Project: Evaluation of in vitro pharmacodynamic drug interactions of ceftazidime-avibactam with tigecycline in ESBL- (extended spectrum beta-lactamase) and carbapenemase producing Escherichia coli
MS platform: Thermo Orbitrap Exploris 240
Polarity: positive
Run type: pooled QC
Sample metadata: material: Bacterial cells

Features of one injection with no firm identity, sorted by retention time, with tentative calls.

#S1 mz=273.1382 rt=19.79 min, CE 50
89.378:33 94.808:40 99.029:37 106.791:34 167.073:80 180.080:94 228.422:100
Best ion formula, uncertain: C19H17N2+. Much of the strong signal is not assigned to this ion.

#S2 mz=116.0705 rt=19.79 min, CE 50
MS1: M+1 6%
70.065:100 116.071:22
[M+H]+ of C5H9NO2, probably Proline, O=C(O)C1CCCN1. Likely class: Carboxylic acids and derivatives. This scan alone may not settle the call. Estimated probability 0.84.
Ranked candidates for C5H9NO2 [M+H]+: Proline, O=C(O)C1CCCN1, p=84%; other, p=16%
Fragment ions: 116.071 C5H10NO2+ (precursor); 70.065 C4H8N+ pyrrolinium (proline/pyrrolidine immonium)

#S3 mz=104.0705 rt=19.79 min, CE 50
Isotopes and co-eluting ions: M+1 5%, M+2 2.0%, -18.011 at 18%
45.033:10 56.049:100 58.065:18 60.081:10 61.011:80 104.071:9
C4H10NO2+; most likely C4H9NO2 as [M+H]+. No structure assigned. Estimated probability 0.84.
Ranked candidates for C4H9NO2 [M+H]+: (3-aminooxetan-3-yl)methanol, NC1(CO)COC1, p=11%; other, p=89%
Fragment ions: 104.071 C4H10NO2+ (precursor); 60.081 C3H10N+ (CO2 lost); 58.065 C3H8N+ (CH2O2 lost); 56.049 C3H6N+ (CH4O2 lost); 45.033 C2H5O+ (C2H5NO lost)
